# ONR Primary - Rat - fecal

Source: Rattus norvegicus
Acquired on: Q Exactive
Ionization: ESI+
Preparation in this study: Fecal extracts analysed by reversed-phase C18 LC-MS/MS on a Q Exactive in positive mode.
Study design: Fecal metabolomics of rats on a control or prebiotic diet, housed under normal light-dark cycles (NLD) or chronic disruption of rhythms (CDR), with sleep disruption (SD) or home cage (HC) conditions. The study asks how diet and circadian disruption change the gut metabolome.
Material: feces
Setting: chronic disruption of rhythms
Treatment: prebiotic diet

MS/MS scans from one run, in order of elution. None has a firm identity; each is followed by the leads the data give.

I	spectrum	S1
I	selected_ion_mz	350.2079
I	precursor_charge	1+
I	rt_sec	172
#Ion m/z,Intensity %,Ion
58.066,6.98,C3H8N+
84.081,6.19,C5H10N+
86.097,100.00,C5H12N+
91.054,76.17,C7H7+
95.085,10.23,C7H11+
105.070,6.39,C8H9+
107.086,10.73,C8H11+
119.086,12.30,C9H11+
120.081,40.00,C8H10N+
124.066,5.55,
129.102,5.21,C6H13N2O+
133.102,10.56,C10H13+
135.118,6.48,
145.101,8.32,C11H13+
147.117,11.61,C11H15+
157.134,41.16,C8H17N2O+ (C10H11NO3 lost)
159.117,7.81,C12H15+ (C6H13N3O4 lost)
161.132,6.18,C12H17+ (C6H11N3O4 lost)
166.087,37.00,C9H12NO2+ (C9H16N2O2 lost)
185.129,27.23,C9H17N2O2+ (C9H11NO2 lost)
237.124,11.87,C12H17N2O3+ (C6H11NO lost)
253.194,7.15,
258.207,13.10,
269.189,7.26,
286.182,7.66,
295.205,9.79,
313.215,6.04,
333.140,5.79,
[M+H]+ of C18H27N3O4; a weak lead is Ile-Ala-Phe, CCC(C)C(N)C(=O)NC(C)C(=O)NC(Cc1ccccc1)C(=O)O or something close to it. This scan alone may not settle the call.
Possible structures for C18H27N3O4 [M+H]+ (probability): Ile-Ala-Phe, CCC(C)C(N)C(=O)NC(C)C(=O)NC(Cc1ccccc1)C(=O)O 0.55 | Leu-Ala-Phe, CC(C)CC(N)C(=O)NC(C)C(=O)NC(Cc1ccccc1)C(=O)O 0.04 | not listed 0.41

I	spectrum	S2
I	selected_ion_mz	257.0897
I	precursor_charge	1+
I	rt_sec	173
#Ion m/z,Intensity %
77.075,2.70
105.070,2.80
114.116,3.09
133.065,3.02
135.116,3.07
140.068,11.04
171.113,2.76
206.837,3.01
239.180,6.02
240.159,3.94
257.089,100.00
Tentative composition C12H14N2NaO3+. This scan alone may not settle the call.

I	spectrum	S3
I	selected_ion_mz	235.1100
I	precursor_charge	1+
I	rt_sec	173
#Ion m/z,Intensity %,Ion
81.070,2.43,
95.086,2.85,
133.101,2.32,
147.092,13.31,C9H11N2+ (C3H4O3 lost)
161.108,3.26,C10H13N2+ (C2H2O3 lost)
173.071,2.37,
175.113,2.94,
189.103,10.04,C11H13N2O+ (CH2O2 lost)
191.082,57.47,C10H11N2O2+ (C2H4O lost)
207.139,2.64,
217.098,80.76,C12H13N2O2+ (H2O lost)
217.121,4.96,
218.102,2.70,
235.108,100.00,C12H15N2O3+ (precursor)
Likely formula C12H14N2O3 ([M+H]+, ion C12H15N2O3+).

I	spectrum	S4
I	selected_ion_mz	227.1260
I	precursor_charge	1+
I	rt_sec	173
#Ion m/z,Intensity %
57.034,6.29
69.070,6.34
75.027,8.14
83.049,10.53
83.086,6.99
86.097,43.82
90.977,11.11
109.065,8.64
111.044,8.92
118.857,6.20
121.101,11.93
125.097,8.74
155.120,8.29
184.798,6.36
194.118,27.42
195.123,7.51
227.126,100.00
Small ions: 121.101 C9H13+, 86.097 C5H12N+, 83.086 C6H11+, 83.049 C5H7O+, 69.070 C5H9+, 57.034 C3H5O+. Possible markers: 86.097 (leucine or isoleucine immonium).

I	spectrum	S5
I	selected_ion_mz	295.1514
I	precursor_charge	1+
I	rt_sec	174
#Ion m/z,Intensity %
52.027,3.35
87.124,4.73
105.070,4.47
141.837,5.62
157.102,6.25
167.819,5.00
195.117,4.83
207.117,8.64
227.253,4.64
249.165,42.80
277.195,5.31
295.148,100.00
Small ions: 157.102 C12H13+, 105.070 C8H9+. Candidate ion formulas, none certain: C20H23S+ (55% of fragment height).

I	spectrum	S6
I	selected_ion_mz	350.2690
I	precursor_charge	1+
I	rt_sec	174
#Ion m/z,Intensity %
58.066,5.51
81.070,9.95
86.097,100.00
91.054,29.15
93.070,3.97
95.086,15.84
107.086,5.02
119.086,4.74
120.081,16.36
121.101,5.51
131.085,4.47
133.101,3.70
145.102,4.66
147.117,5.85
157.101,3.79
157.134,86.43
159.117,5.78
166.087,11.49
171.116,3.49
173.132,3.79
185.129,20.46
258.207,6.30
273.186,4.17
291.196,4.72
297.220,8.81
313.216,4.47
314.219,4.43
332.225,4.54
Small ions: 166.087 C9H12NO2+, 159.117 C12H15+, 157.134 C8H17N2O+, 147.117 C11H15+, 121.101 C9H13+, 120.081 C8H10N+, 107.086 C8H11+, 95.086 C7H11+, 91.054 C7H7+, 86.097 C5H12N+, 81.070 C6H9+, 58.066 C3H8N+. Possible markers: 120.081 (phenylalanine immonium), 91.054 (benzyl or tropylium), 86.097 (leucine or isoleucine immonium).

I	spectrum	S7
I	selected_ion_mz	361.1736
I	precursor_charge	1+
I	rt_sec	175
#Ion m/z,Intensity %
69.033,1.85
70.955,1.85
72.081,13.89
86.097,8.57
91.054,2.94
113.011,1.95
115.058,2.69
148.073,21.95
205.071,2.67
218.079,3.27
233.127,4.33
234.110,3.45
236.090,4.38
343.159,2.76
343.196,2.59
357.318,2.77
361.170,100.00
Small ions: 91.054 C7H7+, 86.097 C5H12N+, 72.081 C4H10N+, 69.033 C4H5O+. Possible markers: 86.097 (leucine or isoleucine immonium). Candidate ion formulas, none certain: C17H26N2NaO5+ (76% of fragment height).

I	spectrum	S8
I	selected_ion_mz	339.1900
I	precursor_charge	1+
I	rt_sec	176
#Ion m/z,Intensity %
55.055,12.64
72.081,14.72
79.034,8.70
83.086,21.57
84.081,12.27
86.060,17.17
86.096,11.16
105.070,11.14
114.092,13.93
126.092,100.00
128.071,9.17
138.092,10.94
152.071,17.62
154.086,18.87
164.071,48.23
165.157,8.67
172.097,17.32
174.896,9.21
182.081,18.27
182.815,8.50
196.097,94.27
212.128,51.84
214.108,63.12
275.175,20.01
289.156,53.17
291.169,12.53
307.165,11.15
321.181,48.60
Precursor loses H2O to 321.181, CH4O to 307.165, CH2O2 + H2O to 275.175. Candidate ion formulas, none certain: C17H27N2O5+ (100% of fragment height). If right, neutral C17H26N2O5, [M+H]+. Assuming C17H27N2O5+: fragments: 321.181 C17H25N2O4+, 307.165 C16H23N2O4+, 291.169 C16H23N2O3+, 289.156 C16H21N2O3+, 275.175 C16H23N2O2+, 214.108 C10H16NO4+, 212.128 C11H18NO3+, 196.097 C10H14NO3+, 182.081 C9H12NO3+, 172.097 C8H14NO3+, 164.071 C9H10NO2+, 154.086 C8H12NO2+, 152.071 C8H10NO2+, 138.092 C8H12NO+, 128.071 C6H10NO2+, 126.092 C7H12NO+, 114.092 C6H12NO+, 105.070 C8H9+, 86.096 C5H12N+, 86.060 C4H8NO+, 84.081 C5H10N+, 83.086 C6H11+, 72.081 C4H10N+, 55.055 C4H7+.

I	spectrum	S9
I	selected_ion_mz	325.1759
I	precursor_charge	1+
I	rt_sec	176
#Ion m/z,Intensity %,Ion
55.055,10.17,C4H7+
70.065,2.40,
83.086,25.00,C6H11+
126.091,100.00,C7H12NO+ (C9H13NO4 lost)
136.075,2.55,
137.060,2.96,
164.071,3.26,
165.055,4.39,C9H9O3+ (C7H16N2O2 lost)
182.082,10.68,C9H12NO3+ (C7H13NO2 lost)
Tentative composition C16H25N2O5+.

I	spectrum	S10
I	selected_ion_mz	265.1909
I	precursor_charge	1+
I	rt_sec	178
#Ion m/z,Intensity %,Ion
55.055,22.74,C4H7+
59.050,1.52,
72.081,2.77,C4H10N+ (C11H15NO2 lost)
83.049,10.59,C5H7O+ (C10H18N2O lost)
93.071,1.45,
101.060,44.70,C5H9O2+ (C10H16N2 lost)
109.076,12.76,C6H9N2+ (C9H16O2 lost)
120.081,11.95,C8H10N+ (C7H15NO2 lost)
124.157,1.48,
135.079,1.54,
165.139,52.54,C10H17N2+ (C5H8O2 lost)
166.141,2.36,
182.051,2.34,
209.130,2.48,
219.102,1.58,
226.750,1.62,
248.097,2.60,
265.191,100.00,C15H25N2O2+ (precursor)
Tentative composition C15H25N2O2+.

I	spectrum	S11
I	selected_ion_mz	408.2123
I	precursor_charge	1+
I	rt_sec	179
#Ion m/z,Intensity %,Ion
70.065,5.34,C4H8N+
84.045,7.56,C4H6NO+
84.081,3.96,
86.097,100.00,C5H12N+
91.054,5.68,C7H7+
102.055,4.54,C4H8NO2+
120.081,36.15,C8H10N+
136.076,37.02,C8H10NO+
166.087,47.55,C9H12NO2+
170.119,4.21,
197.129,24.12,C10H17N2O2+
215.139,50.68,C10H19N2O3+ (C10H11NO3 lost)
238.797,5.02,
243.134,9.56,C11H19N2O4+ (C9H11NO2 lost)
249.160,17.89,C14H21N2O2+ (C6H9NO4 lost)
295.165,5.57,C15H23N2O4+ (C5H7NO2 lost)
323.197,7.68,C17H27N2O4+ (C3H3NO2 lost)
324.202,4.71,
389.223,17.77,
[M+H]+ of C20H29N3O6; a weak lead is Glu-Ile-Phe, CCC(C)C(NC(=O)C(N)CCC(=O)O)C(=O)NC(Cc1ccccc1)C(=O)O or something close to it.
Possible structures for C20H29N3O6 [M+H]+ (probability): Glu-Leu-Phe, CC(C)CC(NC(=O)C(N)CCC(=O)O)C(=O)NC(Cc1ccccc1)C(=O)O 0.30 | Glu-Ile-Phe, CCC(C)C(NC(=O)C(N)CCC(=O)O)C(=O)NC(Cc1ccccc1)C(=O)O 0.28 | not listed 0.42

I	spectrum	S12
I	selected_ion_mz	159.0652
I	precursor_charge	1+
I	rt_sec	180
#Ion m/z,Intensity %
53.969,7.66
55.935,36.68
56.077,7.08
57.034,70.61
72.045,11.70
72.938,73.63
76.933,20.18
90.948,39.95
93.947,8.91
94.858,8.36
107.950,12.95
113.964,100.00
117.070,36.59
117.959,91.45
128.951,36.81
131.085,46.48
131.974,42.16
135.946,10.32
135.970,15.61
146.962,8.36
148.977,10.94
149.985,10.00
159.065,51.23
Tentative composition C7H11O4+. This scan alone may not settle the call. Some main peaks are unassigned, so the spectrum may be mixed.

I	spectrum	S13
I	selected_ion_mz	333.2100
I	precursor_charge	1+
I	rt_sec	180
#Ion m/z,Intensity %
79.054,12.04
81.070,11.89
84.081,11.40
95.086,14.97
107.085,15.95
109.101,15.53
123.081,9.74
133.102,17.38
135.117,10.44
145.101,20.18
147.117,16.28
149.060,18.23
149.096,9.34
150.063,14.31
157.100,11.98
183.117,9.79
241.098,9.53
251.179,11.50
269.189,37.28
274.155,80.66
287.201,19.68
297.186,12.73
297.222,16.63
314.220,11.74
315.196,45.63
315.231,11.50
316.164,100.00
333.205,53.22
Small ions: 147.117 C11H15+, 145.101 C11H13+, 135.117 C10H15+, 133.102 C10H13+, 123.081 C8H11O+, 109.101 C8H13+, 107.085 C8H11+, 95.086 C7H11+, 84.081 C5H10N+, 81.070 C6H9+, 79.054 C6H7+.

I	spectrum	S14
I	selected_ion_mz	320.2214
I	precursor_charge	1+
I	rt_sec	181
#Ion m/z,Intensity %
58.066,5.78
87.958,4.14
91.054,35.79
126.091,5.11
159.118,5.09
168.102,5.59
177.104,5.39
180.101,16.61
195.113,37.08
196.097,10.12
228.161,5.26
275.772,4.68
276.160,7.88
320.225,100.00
Small ions: 159.118 C12H15+, 91.054 C7H7+, 58.066 C3H8N+. Possible markers: 91.054 (benzyl or tropylium).

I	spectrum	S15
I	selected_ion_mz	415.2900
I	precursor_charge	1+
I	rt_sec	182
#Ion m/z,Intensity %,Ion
70.065,5.37,C4H8N+
72.081,22.68,C4H10N+
86.097,100.00,C5H12N+
89.060,37.89,
132.970,3.49,
133.086,13.95,
140.017,3.42,
143.118,6.22,C7H15N2O+
157.134,7.79,C8H17N2O+
171.113,18.05,C8H15N2O2+
185.129,5.02,C9H17N2O2+
239.176,4.17,C13H23N2O2+ (C7H16N2O3 lost)
245.187,14.67,C12H25N2O3+ (C8H14N2O2 lost)
271.275,3.67,
291.887,3.68,
324.052,3.72,
335.134,16.24,
403.343,3.86,
Tentative composition C20H39N4O5+.

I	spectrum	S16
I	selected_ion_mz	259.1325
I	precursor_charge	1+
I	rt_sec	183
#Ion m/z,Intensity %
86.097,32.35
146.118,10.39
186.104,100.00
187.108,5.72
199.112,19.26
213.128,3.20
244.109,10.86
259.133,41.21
Precursor loses C2H4O2 to 199.112. Small ions: 86.097 C5H12N+. Possible markers: 86.097 (leucine or isoleucine immonium).

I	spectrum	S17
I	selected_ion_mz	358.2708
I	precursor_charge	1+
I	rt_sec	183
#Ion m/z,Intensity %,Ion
71.048,2.12,
83.086,3.94,
86.097,100.00,C5H12N+
126.092,16.20,C7H12NO+
164.107,4.05,C10H14NO+ (C8H22N2O3 lost)
199.180,37.55,C11H23N2O+ (C7H13NO3 lost)
200.129,3.45,
227.176,11.98,C12H23N2O2+ (C6H13NO2 lost)
323.198,2.62,
Likely formula C18H35N3O4 ([M+H]+, ion C18H36N3O4+).
Possible structures for C18H35N3O4 [M+H]+ (probability): Leu-leu-leu, CC(C)CC(N)C(=O)NC(CC(C)C)C(=O)NC(CC(C)C)C(=O)O 0.15 | Ile-Ile-Ile, CCC(C)C(N)C(=O)NC(C(=O)NC(C(=O)O)C(C)CC)C(C)CC 0.04 | not listed 0.81

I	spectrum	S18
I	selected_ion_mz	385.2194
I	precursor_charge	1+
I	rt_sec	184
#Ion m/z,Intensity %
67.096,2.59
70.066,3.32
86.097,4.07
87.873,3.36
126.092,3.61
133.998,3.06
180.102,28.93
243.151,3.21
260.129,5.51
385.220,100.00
Small ions: 126.092 C7H12NO+, 86.097 C5H12N+, 70.066 C4H8N+.

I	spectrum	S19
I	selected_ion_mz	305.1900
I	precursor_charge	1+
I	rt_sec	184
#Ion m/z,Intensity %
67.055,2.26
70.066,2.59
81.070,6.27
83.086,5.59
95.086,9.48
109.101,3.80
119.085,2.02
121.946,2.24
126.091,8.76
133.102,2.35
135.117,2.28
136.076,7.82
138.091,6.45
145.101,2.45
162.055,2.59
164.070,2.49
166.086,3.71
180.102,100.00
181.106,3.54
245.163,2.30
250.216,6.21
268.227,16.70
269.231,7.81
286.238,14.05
Small ions: 95.086 C7H11+, 83.086 C6H11+, 81.070 C6H9+.
